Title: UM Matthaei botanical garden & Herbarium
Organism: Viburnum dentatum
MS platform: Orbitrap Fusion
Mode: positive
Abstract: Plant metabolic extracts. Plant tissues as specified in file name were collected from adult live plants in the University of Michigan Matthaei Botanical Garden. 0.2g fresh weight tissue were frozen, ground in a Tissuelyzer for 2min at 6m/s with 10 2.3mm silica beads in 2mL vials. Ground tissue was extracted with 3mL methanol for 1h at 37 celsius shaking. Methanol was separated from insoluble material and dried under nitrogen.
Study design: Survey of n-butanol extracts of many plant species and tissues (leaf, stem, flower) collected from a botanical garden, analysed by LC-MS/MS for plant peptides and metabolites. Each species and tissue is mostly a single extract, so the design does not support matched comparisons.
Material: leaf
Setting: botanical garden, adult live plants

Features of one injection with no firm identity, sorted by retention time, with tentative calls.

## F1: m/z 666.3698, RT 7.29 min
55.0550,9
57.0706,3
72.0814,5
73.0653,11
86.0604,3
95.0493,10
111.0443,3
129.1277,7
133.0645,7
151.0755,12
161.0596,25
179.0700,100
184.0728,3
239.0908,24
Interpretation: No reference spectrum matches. No formula scored well. Fragments with one fitting formula: 129.1277 C8H17O+, 95.0493 C6H7O+, 73.0653 C4H9O+.

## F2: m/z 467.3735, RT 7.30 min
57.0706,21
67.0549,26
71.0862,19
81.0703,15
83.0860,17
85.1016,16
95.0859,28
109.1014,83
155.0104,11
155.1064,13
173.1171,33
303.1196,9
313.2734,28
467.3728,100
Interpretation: Best ion formula, uncertain: C28H51O5+.
Peak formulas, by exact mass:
- 57.0706 C4H9+
- 67.0549 C5H7+
- 71.0862 C5H11+
- 81.0703 C6H9+
- 83.0860 C6H11+
- 85.1016 C6H13+
- 95.0859 C7H11+
- 109.1014 C8H13+
- 155.1064 C9H15O2+
- 173.1171 C9H17O3+
- 313.2734 C19H37O3+
- 467.3728 precursor

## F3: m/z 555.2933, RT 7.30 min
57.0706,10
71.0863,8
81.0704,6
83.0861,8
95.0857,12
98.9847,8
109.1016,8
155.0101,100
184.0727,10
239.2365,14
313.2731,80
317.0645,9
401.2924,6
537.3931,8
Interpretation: Tentatively the lipid LPI 16:0 (C25H49O12P, [M+H-H2O]+).
Peak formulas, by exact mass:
- 57.0706 C4H9+
- 71.0863 C5H11+
- 81.0704 C6H9+
- 83.0861 C6H11+
- 95.0857 C7H11+
- 98.9847 H4O4P+
- 109.1016 C8H13+
- 155.0101 C3H8O5P+
- 184.0727 C9H12O4+•
- 239.2365 C16H31O+
- 313.2731 C19H37O3+
- 317.0645 C9H18O10P+

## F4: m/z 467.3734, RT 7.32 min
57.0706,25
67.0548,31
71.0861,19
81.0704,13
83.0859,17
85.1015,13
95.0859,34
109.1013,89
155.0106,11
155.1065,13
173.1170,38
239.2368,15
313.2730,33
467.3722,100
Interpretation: Best ion formula, uncertain: C28H51O5+.
Peak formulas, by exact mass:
- 57.0706 C4H9+
- 67.0548 C5H7+
- 71.0861 C5H11+
- 81.0704 C6H9+
- 83.0859 C6H11+
- 85.1015 C6H13+
- 95.0859 C7H11+
- 109.1013 C8H13+
- 155.1065 C9H15O2+
- 173.1170 C9H17O3+
- 239.2368 C16H31O+
- 313.2730 C19H37O3+
- 467.3722 precursor

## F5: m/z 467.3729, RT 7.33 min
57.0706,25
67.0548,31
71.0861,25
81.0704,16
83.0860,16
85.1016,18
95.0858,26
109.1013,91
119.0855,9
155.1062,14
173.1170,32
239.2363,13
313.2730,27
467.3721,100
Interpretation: Best ion formula, uncertain: C28H51O5+.
Peak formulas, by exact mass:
- 57.0706 C4H9+
- 67.0548 C5H7+
- 71.0861 C5H11+
- 81.0704 C6H9+
- 83.0860 C6H11+
- 85.1016 C6H13+
- 95.0858 C7H11+
- 109.1013 C8H13+
- 119.0855 C9H11+
- 155.1062 C9H15O2+
- 173.1170 C9H17O3+
- 239.2363 C16H31O+
- 313.2730 C19H37O3+
- 467.3721 precursor

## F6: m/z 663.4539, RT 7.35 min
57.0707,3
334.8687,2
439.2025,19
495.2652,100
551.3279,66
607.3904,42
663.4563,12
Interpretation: [M+H]+ of C42H63O4P, probably Tris(2,4-di-tert-butylphenyl)phosphate, CC(C)(C)c1ccc(OP(=O)(Oc2ccc(C(C)(C)C)cc2C(C)(C)C)Oc2ccc(C(C)(C)C)cc2C(C)(C)C)c(C(C)(C)C)c1. Class: Organic phosphoric acids and derivatives.
Peak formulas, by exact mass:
- 439.2025 C26H32O4P+
- 495.2652 C30H40O4P+
- 551.3279 C34H48O4P+
- 607.3904 C38H56O4P+ (C4H8 lost)
- 663.4563 precursor
Ranked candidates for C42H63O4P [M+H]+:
- Tris(2,4-di-tert-butylphenyl)phosphate, CC(C)(C)c1ccc(OP(=O)(Oc2ccc(C(C)(C)C)cc2C(C)(C)C)Oc2ccc(C(C)(C)C)cc2C(C)(C)C)c(C(C)(C)C)c1 0.80
- tris(3,5-ditert-butylphenyl) phosphate, CC(C)(C)c1cc(OP(=O)(Oc2cc(C(C)(C)C)cc(C(C)(C)C)c2)Oc2cc(C(C)(C)C)cc(C(C)(C)C)c2)cc(C(C)(C)C)c1 0.04
- not listed 0.16

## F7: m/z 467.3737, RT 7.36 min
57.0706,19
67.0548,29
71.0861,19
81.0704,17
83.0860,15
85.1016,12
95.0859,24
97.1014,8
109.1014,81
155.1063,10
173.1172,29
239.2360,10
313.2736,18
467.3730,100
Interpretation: Best ion formula, uncertain: C28H51O5+.
Peak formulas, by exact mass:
- 57.0706 C4H9+
- 67.0548 C5H7+
- 71.0861 C5H11+
- 81.0704 C6H9+
- 83.0860 C6H11+
- 85.1016 C6H13+
- 95.0859 C7H11+
- 97.1014 C7H13+
- 109.1014 C8H13+
- 155.1063 C9H15O2+
- 173.1172 C9H17O3+
- 313.2736 C19H37O3+
- 467.3730 precursor

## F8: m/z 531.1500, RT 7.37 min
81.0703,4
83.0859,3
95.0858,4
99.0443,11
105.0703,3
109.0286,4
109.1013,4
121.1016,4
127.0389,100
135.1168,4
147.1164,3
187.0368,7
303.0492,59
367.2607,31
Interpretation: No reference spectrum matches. No formula scored well. Fragments with one fitting formula: 127.0389 C6H7O3+, 99.0443 C5H7O2+.

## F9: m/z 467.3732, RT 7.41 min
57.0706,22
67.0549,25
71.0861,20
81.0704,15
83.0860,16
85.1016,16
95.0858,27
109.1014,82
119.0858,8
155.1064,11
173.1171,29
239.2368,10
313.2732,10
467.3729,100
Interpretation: Best ion formula, uncertain: C28H51O5+.
Peak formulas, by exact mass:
- 57.0706 C4H9+
- 67.0549 C5H7+
- 71.0861 C5H11+
- 81.0704 C6H9+
- 83.0860 C6H11+
- 85.1016 C6H13+
- 95.0858 C7H11+
- 109.1014 C8H13+
- 119.0858 C9H11+
- 155.1064 C9H15O2+
- 173.1171 C9H17O3+
- 239.2368 C16H31O+
- 313.2732 C19H37O3+
- 467.3729 precursor

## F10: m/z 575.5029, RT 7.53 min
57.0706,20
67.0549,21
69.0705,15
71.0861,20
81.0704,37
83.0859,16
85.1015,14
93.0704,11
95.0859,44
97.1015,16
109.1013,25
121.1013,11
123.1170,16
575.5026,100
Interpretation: Likely formula C37H68O5 ([M+H-H2O]+, ion C37H67O4+). Class: Glycerolipids.
Peak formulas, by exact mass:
- 57.0706 C4H9+
- 67.0549 C5H7+
- 69.0705 C5H9+
- 71.0861 C5H11+
- 81.0704 C6H9+
- 83.0859 C6H11+
- 85.1015 C6H13+
- 93.0704 C7H9+
- 95.0859 C7H11+
- 97.1015 C7H13+
- 109.1013 C8H13+
- 121.1013 C9H13+
- 123.1170 C9H15+
- 575.5026 precursor

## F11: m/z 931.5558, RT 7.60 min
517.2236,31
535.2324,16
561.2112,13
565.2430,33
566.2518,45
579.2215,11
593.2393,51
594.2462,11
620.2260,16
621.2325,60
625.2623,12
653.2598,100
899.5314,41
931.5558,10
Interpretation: Best ion formula, uncertain: C56H75N4O8+.
Peak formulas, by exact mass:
- 535.2324 C31H35O8+
- 561.2112 C30H31N3O8+•
- 566.2518 C30H36N3O8+
- 593.2393 C34H33N4O6+
- 594.2462 C34H34N4O6+•
- 620.2260 C35H32N4O7+•
- 653.2598 C36H37N4O8+
- 899.5314 C55H71N4O7+ (CH4O lost)
- 931.5558 precursor
Ranked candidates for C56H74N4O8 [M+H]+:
- C=CC1=C(C)C2=NC1=CC1=NC(=C(CC)C1=CO)C=C1N=C3C(=C1C)C(=O)OC(OC)(C(=O)OC)C3=C1NC(=C2)C(C)C1CCC(=O)OCC=C(C)CCCC(C)CCCC(C)CCCC(C)C 0.16
- C=CC1=C(C)C2=NC1=CC1=NC(=C(CC)C1=CO)C=C1N=C(C(C(=O)OC)=C1C)C(C(=O)C(=O)OC)=C1NC(=C2)C(C)C1CCC(=O)OCC=C(C)CCCC(C)CCCC(C)CCCC(C)C 0.13
- not listed 0.71

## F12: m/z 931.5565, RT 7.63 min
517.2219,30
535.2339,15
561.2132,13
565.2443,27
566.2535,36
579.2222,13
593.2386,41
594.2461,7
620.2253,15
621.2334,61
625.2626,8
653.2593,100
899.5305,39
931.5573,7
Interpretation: Best ion formula, uncertain: C56H75N4O8+.
Peak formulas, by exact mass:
- 517.2219 C31H33O7+
- 561.2132 C33H29N4O5+
- 565.2443 C33H33N4O5+
- 566.2535 C35H36NO6+
- 593.2386 C34H33N4O6+
- 620.2253 C35H32N4O7+•
- 621.2334 C35H33N4O7+
- 653.2593 C36H37N4O8+
- 899.5305 C55H71N4O7+ (CH4O lost)
- 931.5573 precursor
Ranked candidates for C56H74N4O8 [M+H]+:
- C=CC1=C(C)C2=NC1=CC1=NC(=C(CC)C1=CO)C=C1N=C3C(=C1C)C(=O)OC(OC)(C(=O)OC)C3=C1NC(=C2)C(C)C1CCC(=O)OCC=C(C)CCCC(C)CCCC(C)CCCC(C)C 0.16
- C=CC1=C(C)C2=NC1=CC1=NC(=C(CC)C1=CO)C=C1N=C(C(C(=O)OC)=C1C)C(C(=O)C(=O)OC)=C1NC(=C2)C(C)C1CCC(=O)OCC=C(C)CCCC(C)CCCC(C)CCCC(C)C 0.13
- not listed 0.71

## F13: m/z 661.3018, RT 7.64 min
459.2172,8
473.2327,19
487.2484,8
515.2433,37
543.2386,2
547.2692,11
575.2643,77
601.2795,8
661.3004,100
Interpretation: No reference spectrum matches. Candidate ion formulas, none certain: C38H45O10+ 0.11.

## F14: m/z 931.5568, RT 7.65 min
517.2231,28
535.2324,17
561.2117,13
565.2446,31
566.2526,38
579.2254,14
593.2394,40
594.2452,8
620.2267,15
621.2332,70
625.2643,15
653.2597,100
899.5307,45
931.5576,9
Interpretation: Best ion formula, uncertain: C56H75N4O8+.
Peak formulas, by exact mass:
- 535.2324 C31H35O8+
- 561.2117 C30H31N3O8+•
- 565.2446 C33H33N4O5+
- 579.2254 C33H31N4O6+
- 593.2394 C34H33N4O6+
- 621.2332 C35H33N4O7+
- 625.2643 C35H37N4O7+
- 653.2597 C36H37N4O8+
- 899.5307 C55H71N4O7+ (CH4O lost)
- 931.5576 precursor
Ranked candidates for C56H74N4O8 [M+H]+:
- C=CC1=C(C)C2=NC1=CC1=NC(=C(CC)C1=CO)C=C1N=C3C(=C1C)C(=O)OC(OC)(C(=O)OC)C3=C1NC(=C2)C(C)C1CCC(=O)OCC=C(C)CCCC(C)CCCC(C)CCCC(C)C 0.16
- C=CC1=C(C)C2=NC1=CC1=NC(=C(CC)C1=CO)C=C1N=C(C(C(=O)OC)=C1C)C(C(=O)C(=O)OC)=C1NC(=C2)C(C)C1CCC(=O)OCC=C(C)CCCC(C)CCCC(C)CCCC(C)C 0.13
- not listed 0.71

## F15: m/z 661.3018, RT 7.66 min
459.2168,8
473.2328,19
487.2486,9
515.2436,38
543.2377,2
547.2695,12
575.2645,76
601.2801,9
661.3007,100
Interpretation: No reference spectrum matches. Candidate ion formulas, none certain: C38H45O10+ 0.10.

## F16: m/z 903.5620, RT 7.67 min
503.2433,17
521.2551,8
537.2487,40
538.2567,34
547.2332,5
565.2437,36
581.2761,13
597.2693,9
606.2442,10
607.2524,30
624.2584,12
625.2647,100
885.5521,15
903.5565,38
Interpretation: [M+H]+ of C55H74N4O7; a weak lead is C=Cc1c(C)c2cc3nc(c4c5nc(cc6[nH]c(cc1[nH]2)c(C)c6CC)C(C)=C5C(=O)OC4(O)C(=O)OC)C(CCC(=O)OCC=C(C)CCCC(C)CCCC(C)CCCC(C)C)C3C or something close to it. Class: Tetrapyrroles and derivatives.
Peak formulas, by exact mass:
- 537.2487 C32H33N4O4+
- 538.2567 C29H36N3O7+
- 547.2332 C33H31N4O4+
- 565.2437 C33H33N4O5+
- 581.2761 C34H37N4O5+
- 597.2693 C34H37N4O6+
- 624.2584 C35H36N4O7+•
- 625.2647 C35H37N4O7+
- 885.5521 C55H73N4O6+ (H2O lost)
- 903.5565 precursor
Ranked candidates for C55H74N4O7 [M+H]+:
- C=Cc1c(C)c2cc3nc(c4c5nc(cc6[nH]c(cc1[nH]2)c(C)c6CC)C(C)=C5C(=O)OC4(O)C(=O)OC)C(CCC(=O)OCC=C(C)CCCC(C)CCCC(C)CCCC(C)C)C3C 0.62
- not listed 0.38

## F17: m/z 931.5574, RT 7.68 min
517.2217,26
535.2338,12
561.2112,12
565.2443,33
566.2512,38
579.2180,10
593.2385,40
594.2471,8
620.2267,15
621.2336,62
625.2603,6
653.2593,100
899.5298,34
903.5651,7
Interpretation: Best ion formula, uncertain: C56H75N4O8+.
Peak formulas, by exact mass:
- 517.2217 C31H33O7+
- 561.2112 C30H31N3O8+•
- 565.2443 C33H33N4O5+
- 566.2512 C30H36N3O8+
- 593.2385 C34H33N4O6+
- 621.2336 C35H33N4O7+
- 653.2593 C36H37N4O8+
- 899.5298 C55H71N4O7+ (CH4O lost)
- 903.5651 C55H75N4O7+ (CO lost)
Ranked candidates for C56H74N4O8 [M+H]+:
- C=CC1=C(C)C2=NC1=CC1=NC(=C(CC)C1=CO)C=C1N=C3C(=C1C)C(=O)OC(OC)(C(=O)OC)C3=C1NC(=C2)C(C)C1CCC(=O)OCC=C(C)CCCC(C)CCCC(C)CCCC(C)C 0.16
- C=CC1=C(C)C2=NC1=CC1=NC(=C(CC)C1=CO)C=C1N=C(C(C(=O)OC)=C1C)C(C(=O)C(=O)OC)=C1NC(=C2)C(C)C1CCC(=O)OCC=C(C)CCCC(C)CCCC(C)CCCC(C)C 0.13
- not listed 0.71

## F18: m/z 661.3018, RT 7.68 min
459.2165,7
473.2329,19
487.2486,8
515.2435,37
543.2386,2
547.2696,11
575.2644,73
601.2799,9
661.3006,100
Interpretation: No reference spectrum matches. Candidate ion formulas, none certain: C38H45O10+ 0.11.

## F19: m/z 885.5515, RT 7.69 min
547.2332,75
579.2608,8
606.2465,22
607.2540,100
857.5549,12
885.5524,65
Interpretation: [M+H]+ of C55H72N4O6; a weak lead is Pheophytin-b, C=Cc1c(C)c2cc3nc(c4c5[nH]c(cc6nc(cc1[nH]2)C(C=O)=C6CC)c(C)c5C(=O)C4C(=O)OC)C(CCC(=O)OCC=C(C)CCCC(C)CCCC(C)CCCC(C)C)C3C or something close to it. Class: Tetrapyrroles and derivatives.
Peak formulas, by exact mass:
- 547.2332 C33H31N4O4+
- 579.2608 C34H35N4O5+
- 606.2465 C35H34N4O6+•
- 607.2540 C35H35N4O6+
- 885.5524 precursor
Ranked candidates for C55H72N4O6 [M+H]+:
- Pheophytin-b, C=Cc1c(C)c2cc3nc(c4c5[nH]c(cc6nc(cc1[nH]2)C(C=O)=C6CC)c(C)c5C(=O)C4C(=O)OC)C(CCC(=O)OCC=C(C)CCCC(C)CCCC(C)CCCC(C)C)C3C 0.67
- not listed 0.33

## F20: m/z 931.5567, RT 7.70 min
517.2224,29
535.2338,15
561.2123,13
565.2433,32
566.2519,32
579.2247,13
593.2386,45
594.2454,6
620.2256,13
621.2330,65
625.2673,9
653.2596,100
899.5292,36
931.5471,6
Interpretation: Best ion formula, uncertain: C56H75N4O8+.
Peak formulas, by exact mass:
- 561.2123 C33H29N4O5+
- 565.2433 C33H33N4O5+
- 566.2519 C30H36N3O8+
- 579.2247 C33H31N4O6+
- 593.2386 C34H33N4O6+
- 620.2256 C35H32N4O7+•
- 621.2330 C35H33N4O7+
- 625.2673 C35H37N4O7+
- 653.2596 C36H37N4O8+
Ranked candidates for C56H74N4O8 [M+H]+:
- C=CC1=C(C)C2=NC1=CC1=NC(=C(CC)C1=CO)C=C1N=C3C(=C1C)C(=O)OC(OC)(C(=O)OC)C3=C1NC(=C2)C(C)C1CCC(=O)OCC=C(C)CCCC(C)CCCC(C)CCCC(C)C 0.16
- C=CC1=C(C)C2=NC1=CC1=NC(=C(CC)C1=CO)C=C1N=C(C(C(=O)OC)=C1C)C(C(=O)C(=O)OC)=C1NC(=C2)C(C)C1CCC(=O)OCC=C(C)CCCC(C)CCCC(C)CCCC(C)C 0.13
- not listed 0.71

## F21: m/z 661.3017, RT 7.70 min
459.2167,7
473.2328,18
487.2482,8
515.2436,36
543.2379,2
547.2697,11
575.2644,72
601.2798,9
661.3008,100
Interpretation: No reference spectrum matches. Candidate ion formulas, none certain: C38H45O10+ 0.11.

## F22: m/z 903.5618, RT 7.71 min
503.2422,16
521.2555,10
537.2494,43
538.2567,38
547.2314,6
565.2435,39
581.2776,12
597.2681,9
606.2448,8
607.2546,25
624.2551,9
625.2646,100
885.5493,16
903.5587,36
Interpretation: [M+H]+ of C55H74N4O7; a weak lead is C=Cc1c(C)c2cc3nc(c4c5nc(cc6[nH]c(cc1[nH]2)c(C)c6CC)C(C)=C5C(=O)OC4(O)C(=O)OC)C(CCC(=O)OCC=C(C)CCCC(C)CCCC(C)CCCC(C)C)C3C or something close to it. Class: Tetrapyrroles and derivatives.
Peak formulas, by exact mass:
- 537.2494 C32H33N4O4+
- 538.2567 C29H36N3O7+
- 565.2435 C33H33N4O5+
- 581.2776 C34H37N4O5+
- 607.2546 C35H35N4O6+
- 625.2646 C35H37N4O7+
- 903.5587 precursor
Ranked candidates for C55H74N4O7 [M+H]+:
- C=Cc1c(C)c2cc3nc(c4c5nc(cc6[nH]c(cc1[nH]2)c(C)c6CC)C(C)=C5C(=O)OC4(O)C(=O)OC)C(CCC(=O)OCC=C(C)CCCC(C)CCCC(C)CCCC(C)C)C3C 0.62
- not listed 0.38

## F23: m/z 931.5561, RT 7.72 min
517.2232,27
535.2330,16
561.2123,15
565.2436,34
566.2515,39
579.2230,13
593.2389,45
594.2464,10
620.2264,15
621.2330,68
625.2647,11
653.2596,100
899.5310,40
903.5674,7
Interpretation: Best ion formula, uncertain: C56H75N4O8+.
Peak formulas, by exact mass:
- 561.2123 C33H29N4O5+
- 565.2436 C33H33N4O5+
- 566.2515 C30H36N3O8+
- 579.2230 C33H31N4O6+
- 593.2389 C34H33N4O6+
- 621.2330 C35H33N4O7+
- 625.2647 C35H37N4O7+
- 653.2596 C36H37N4O8+
- 899.5310 C55H71N4O7+ (CH4O lost)
Ranked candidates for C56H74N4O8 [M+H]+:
- C=CC1=C(C)C2=NC1=CC1=NC(=C(CC)C1=CO)C=C1N=C3C(=C1C)C(=O)OC(OC)(C(=O)OC)C3=C1NC(=C2)C(C)C1CCC(=O)OCC=C(C)CCCC(C)CCCC(C)CCCC(C)C 0.16
- C=CC1=C(C)C2=NC1=CC1=NC(=C(CC)C1=CO)C=C1N=C(C(C(=O)OC)=C1C)C(C(=O)C(=O)OC)=C1NC(=C2)C(C)C1CCC(=O)OCC=C(C)CCCC(C)CCCC(C)CCCC(C)C 0.13
- not listed 0.71

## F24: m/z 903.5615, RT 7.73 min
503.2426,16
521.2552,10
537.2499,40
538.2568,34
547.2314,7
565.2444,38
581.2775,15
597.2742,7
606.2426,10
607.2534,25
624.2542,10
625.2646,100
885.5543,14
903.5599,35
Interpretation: [M+H]+ of C55H74N4O7; a weak lead is C=Cc1c(C)c2cc3nc(c4c5nc(cc6[nH]c(cc1[nH]2)c(C)c6CC)C(C)=C5C(=O)OC4(O)C(=O)OC)C(CCC(=O)OCC=C(C)CCCC(C)CCCC(C)CCCC(C)C)C3C or something close to it. Class: Tetrapyrroles and derivatives.
Peak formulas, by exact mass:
- 503.2426 C31H35O6+
- 537.2499 C32H33N4O4+
- 538.2568 C29H36N3O7+
- 565.2444 C33H33N4O5+
- 581.2775 C34H37N4O5+
- 625.2646 C35H37N4O7+
- 885.5543 C55H73N4O6+ (H2O lost)
- 903.5599 precursor
Ranked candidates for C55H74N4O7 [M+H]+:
- C=Cc1c(C)c2cc3nc(c4c5nc(cc6[nH]c(cc1[nH]2)c(C)c6CC)C(C)=C5C(=O)OC4(O)C(=O)OC)C(CCC(=O)OCC=C(C)CCCC(C)CCCC(C)CCCC(C)C)C3C 0.63
- not listed 0.37

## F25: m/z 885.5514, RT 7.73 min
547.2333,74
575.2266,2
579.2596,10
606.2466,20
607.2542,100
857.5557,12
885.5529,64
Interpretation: [M+H]+ of C55H72N4O6; a weak lead is Pheophytin-b, C=Cc1c(C)c2cc3nc(c4c5[nH]c(cc6nc(cc1[nH]2)C(C=O)=C6CC)c(C)c5C(=O)C4C(=O)OC)C(CCC(=O)OCC=C(C)CCCC(C)CCCC(C)CCCC(C)C)C3C or something close to it. Class: Tetrapyrroles and derivatives.
Peak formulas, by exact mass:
- 547.2333 C33H31N4O4+
- 579.2596 C34H35N4O5+
- 606.2466 C35H34N4O6+•
- 607.2542 C35H35N4O6+
- 857.5557 C54H73N4O5+ (CO lost)
- 885.5529 precursor
Ranked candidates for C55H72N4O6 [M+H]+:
- Pheophytin-b, C=Cc1c(C)c2cc3nc(c4c5[nH]c(cc6nc(cc1[nH]2)C(C=O)=C6CC)c(C)c5C(=O)C4C(=O)OC)C(CCC(=O)OCC=C(C)CCCC(C)CCCC(C)CCCC(C)C)C3C 0.67
- not listed 0.33

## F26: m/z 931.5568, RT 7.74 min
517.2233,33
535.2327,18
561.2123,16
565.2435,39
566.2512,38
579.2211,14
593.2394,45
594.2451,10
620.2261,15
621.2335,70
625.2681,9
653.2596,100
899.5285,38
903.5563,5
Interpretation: Best ion formula, uncertain: C56H75N4O8+.
Peak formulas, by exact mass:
- 561.2123 C33H29N4O5+
- 565.2435 C33H33N4O5+
- 566.2512 C30H36N3O8+
- 593.2394 C34H33N4O6+
- 620.2261 C35H32N4O7+•
- 621.2335 C35H33N4O7+
- 653.2596 C36H37N4O8+
Ranked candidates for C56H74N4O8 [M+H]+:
- C=CC1=C(C)C2=NC1=CC1=NC(=C(CC)C1=CO)C=C1N=C3C(=C1C)C(=O)OC(OC)(C(=O)OC)C3=C1NC(=C2)C(C)C1CCC(=O)OCC=C(C)CCCC(C)CCCC(C)CCCC(C)C 0.16
- C=CC1=C(C)C2=NC1=CC1=NC(=C(CC)C1=CO)C=C1N=C(C(C(=O)OC)=C1C)C(C(=O)C(=O)OC)=C1NC(=C2)C(C)C1CCC(=O)OCC=C(C)CCCC(C)CCCC(C)CCCC(C)C 0.13
- not listed 0.71

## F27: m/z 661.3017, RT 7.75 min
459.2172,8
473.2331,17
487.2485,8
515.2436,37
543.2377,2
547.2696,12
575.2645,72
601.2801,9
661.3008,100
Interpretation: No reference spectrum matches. Candidate ion formulas, none certain: C38H45O10+ 0.10.

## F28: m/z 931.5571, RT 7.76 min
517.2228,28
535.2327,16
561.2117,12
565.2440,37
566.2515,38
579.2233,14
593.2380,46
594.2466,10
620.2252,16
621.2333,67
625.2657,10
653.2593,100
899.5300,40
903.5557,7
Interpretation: Best ion formula, uncertain: C56H75N4O8+.
Peak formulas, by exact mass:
- 561.2117 C30H31N3O8+•
- 565.2440 C33H33N4O5+
- 566.2515 C30H36N3O8+
- 579.2233 C33H31N4O6+
- 593.2380 C34H33N4O6+
- 620.2252 C35H32N4O7+•
- 621.2333 C35H33N4O7+
- 625.2657 C35H37N4O7+
- 653.2593 C36H37N4O8+
- 899.5300 C55H71N4O7+ (CH4O lost)
Ranked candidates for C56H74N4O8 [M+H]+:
- C=CC1=C(C)C2=NC1=CC1=NC(=C(CC)C1=CO)C=C1N=C3C(=C1C)C(=O)OC(OC)(C(=O)OC)C3=C1NC(=C2)C(C)C1CCC(=O)OCC=C(C)CCCC(C)CCCC(C)CCCC(C)C 0.16
- C=CC1=C(C)C2=NC1=CC1=NC(=C(CC)C1=CO)C=C1N=C(C(C(=O)OC)=C1C)C(C(=O)C(=O)OC)=C1NC(=C2)C(C)C1CCC(=O)OCC=C(C)CCCC(C)CCCC(C)CCCC(C)C 0.13
- not listed 0.71

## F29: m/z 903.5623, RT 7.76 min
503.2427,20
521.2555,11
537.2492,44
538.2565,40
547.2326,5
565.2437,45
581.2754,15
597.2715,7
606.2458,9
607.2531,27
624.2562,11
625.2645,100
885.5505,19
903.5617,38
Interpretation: [M+H]+ of C55H74N4O7; a weak lead is C=Cc1c(C)c2cc3nc(c4c5nc(cc6[nH]c(cc1[nH]2)c(C)c6CC)C(C)=C5C(=O)OC4(O)C(=O)OC)C(CCC(=O)OCC=C(C)CCCC(C)CCCC(C)CCCC(C)C)C3C or something close to it. Class: Tetrapyrroles and derivatives.
Peak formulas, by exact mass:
- 503.2427 C31H35O6+
- 537.2492 C32H33N4O4+
- 538.2565 C29H36N3O7+
- 565.2437 C33H33N4O5+
- 581.2754 C34H37N4O5+
- 597.2715 C34H37N4O6+
- 624.2562 C35H36N4O7+•
- 625.2645 C35H37N4O7+
- 885.5505 C55H73N4O6+ (H2O lost)
- 903.5617 precursor
Ranked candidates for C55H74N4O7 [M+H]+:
- C=Cc1c(C)c2cc3nc(c4c5nc(cc6[nH]c(cc1[nH]2)c(C)c6CC)C(C)=C5C(=O)OC4(O)C(=O)OC)C(CCC(=O)OCC=C(C)CCCC(C)CCCC(C)CCCC(C)C)C3C 0.62
- not listed 0.38
